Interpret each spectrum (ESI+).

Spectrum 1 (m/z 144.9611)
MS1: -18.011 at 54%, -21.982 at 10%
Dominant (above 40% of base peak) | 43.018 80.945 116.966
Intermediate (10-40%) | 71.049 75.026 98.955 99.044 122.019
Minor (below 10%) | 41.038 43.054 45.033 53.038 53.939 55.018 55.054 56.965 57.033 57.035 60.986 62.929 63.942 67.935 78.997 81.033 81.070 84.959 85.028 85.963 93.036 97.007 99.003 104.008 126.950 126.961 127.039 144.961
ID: Losses from the precursor: CO to 116.966, CH2O2 to 98.955, CH2O2 + H2O to 80.945. No confident formula. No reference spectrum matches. Retention 3.9 min. Energy setting: 35.

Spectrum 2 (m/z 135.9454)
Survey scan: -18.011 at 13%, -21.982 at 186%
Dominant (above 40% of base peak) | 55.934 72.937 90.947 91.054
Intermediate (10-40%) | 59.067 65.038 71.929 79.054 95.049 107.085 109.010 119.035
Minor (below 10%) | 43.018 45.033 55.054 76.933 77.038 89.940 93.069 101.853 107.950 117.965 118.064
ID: Reads as inorganic or metal-containing ion. (p = 0.80). Retention 3.9 min. Energy setting: 35.

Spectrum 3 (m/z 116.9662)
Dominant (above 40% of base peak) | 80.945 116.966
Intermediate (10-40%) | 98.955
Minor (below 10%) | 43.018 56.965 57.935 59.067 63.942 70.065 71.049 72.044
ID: Reads as inorganic or metal-containing ion. (p = 0.80). Retention 3.9 min. Energy setting: 35.

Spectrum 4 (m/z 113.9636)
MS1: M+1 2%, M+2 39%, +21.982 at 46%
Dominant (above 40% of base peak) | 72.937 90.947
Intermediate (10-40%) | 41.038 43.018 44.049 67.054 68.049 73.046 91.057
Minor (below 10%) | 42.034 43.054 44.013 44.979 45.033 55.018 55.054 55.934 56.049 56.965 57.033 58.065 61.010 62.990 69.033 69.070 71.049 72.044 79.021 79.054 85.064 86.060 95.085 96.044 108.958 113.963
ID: No confident formula. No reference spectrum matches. Retention 3.9 min. Energy setting: 35.

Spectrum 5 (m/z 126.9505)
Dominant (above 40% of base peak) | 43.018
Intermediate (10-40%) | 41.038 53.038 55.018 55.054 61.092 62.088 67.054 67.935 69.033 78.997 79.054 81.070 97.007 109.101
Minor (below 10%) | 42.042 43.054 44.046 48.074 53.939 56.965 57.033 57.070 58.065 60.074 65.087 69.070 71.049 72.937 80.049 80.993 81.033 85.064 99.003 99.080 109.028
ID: No confident formula. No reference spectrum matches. The spectrum may be mixed. Retention 3.9 min. Energy setting: 35.

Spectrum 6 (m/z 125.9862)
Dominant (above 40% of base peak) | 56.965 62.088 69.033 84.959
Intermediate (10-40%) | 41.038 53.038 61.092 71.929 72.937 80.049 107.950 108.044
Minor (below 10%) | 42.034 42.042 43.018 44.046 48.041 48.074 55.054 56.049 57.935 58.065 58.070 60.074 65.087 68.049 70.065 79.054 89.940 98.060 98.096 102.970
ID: Probably not a sample metabolite as such: calcium adduct ion, CaC3H4NO2+. (p = 0.60) The spectrum may be mixed. Retention 3.9 min. Energy setting: 35.

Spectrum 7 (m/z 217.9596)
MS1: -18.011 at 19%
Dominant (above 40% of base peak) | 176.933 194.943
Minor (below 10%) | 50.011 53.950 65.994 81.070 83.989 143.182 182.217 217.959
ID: Probably not a sample metabolite as such: salt cluster ion, C4H7NO3NaK2+. (p = 0.97). Retention 3.9 min. Energy setting: 35.

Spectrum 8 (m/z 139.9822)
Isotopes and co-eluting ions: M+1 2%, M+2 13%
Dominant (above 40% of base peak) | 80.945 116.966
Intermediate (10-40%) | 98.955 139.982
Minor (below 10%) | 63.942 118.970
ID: Reads as inorganic or metal-containing ion. (p = 0.80). Retention 3.9 min. Energy setting: 35.

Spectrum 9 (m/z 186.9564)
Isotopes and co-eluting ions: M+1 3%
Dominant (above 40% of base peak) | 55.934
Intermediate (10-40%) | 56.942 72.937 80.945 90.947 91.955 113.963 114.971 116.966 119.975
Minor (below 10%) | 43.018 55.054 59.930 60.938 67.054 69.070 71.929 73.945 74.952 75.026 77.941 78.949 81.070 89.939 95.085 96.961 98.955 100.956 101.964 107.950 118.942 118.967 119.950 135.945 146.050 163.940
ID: Reads as inorganic or metal-containing ion. (p = 0.80). Retention 3.9 min. Energy setting: 35.

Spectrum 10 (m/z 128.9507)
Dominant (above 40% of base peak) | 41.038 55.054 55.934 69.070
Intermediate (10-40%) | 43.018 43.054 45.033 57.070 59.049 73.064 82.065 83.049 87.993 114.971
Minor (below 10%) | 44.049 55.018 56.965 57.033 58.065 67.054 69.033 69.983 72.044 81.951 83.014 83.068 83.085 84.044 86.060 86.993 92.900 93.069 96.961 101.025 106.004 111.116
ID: Best ion formula, uncertain: C2H3Cl2O2+. The call may need more than this one scan. Some main peaks are unassigned, so the spectrum may be mixed. Retention 3.9 min. Energy setting: 35.

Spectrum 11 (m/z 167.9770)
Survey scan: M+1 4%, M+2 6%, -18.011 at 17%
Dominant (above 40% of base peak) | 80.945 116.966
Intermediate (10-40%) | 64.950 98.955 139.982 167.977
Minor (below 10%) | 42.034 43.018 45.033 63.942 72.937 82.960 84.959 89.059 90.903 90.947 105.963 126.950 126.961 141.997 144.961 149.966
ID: Reads as inorganic or metal-containing ion. (p = 0.80). Retention 3.9 min. Energy setting: 35.

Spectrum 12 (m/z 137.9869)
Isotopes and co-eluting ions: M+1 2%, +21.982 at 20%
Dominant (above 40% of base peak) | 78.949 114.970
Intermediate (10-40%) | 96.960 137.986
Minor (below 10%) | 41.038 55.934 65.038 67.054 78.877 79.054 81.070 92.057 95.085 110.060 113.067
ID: No confident formula. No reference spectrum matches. Retention 3.9 min. Energy setting: 35.

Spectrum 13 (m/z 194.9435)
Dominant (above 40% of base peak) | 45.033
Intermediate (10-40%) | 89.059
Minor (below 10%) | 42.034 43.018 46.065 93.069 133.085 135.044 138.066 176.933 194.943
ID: Formula candidates: C6H5Cl2OS+ (score 0.10, explains 53%). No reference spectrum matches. The spectrum may be mixed. Retention 3.9 min. Energy setting: 35.

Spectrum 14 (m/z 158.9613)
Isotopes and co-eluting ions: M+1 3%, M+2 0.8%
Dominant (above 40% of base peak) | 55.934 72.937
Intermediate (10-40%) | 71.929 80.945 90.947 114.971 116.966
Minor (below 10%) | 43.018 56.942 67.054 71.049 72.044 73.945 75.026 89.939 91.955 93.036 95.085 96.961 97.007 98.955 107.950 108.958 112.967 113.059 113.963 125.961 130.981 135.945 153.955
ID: Reads as inorganic or metal-containing ion. (p = 0.80). Retention 3.9 min. Energy setting: 35.

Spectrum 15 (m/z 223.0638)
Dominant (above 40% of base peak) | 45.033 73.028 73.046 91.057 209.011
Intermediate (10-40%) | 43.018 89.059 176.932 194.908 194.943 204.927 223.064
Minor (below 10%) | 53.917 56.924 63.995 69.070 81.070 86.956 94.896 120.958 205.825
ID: Low-mass fragments fit 89.059 C4H9O2+, 81.070 C6H9+, 73.028 C3H5O2+, 69.070 C5H9+, 45.033 C2H5O+, 43.018 C2H3O+. Possible markers: 89.059 (polyethylene glycol unit). No confident formula. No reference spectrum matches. Retention 3.9 min. Energy setting: 35.

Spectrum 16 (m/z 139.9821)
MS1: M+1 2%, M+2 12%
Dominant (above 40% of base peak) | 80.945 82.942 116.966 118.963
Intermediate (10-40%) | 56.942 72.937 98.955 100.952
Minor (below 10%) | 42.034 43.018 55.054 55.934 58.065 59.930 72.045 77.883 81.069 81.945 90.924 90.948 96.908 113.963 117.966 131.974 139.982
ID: Reads as inorganic or metal-containing ion. (p = 0.80). Retention 3.9 min. Energy setting: 35.

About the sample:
Sample origin: Homo sapiens
MS platform: Thermo Orbitrap Fusion Lumos Tribrid
Time: day 28 after CAR T infusion
Method: reversed-phase positive
Treatment: CD19 CAR T cell therapy
Clinical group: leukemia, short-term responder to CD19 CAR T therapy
Material: bone marrow serum
Sample: sample source: Bone marrow serum
Study: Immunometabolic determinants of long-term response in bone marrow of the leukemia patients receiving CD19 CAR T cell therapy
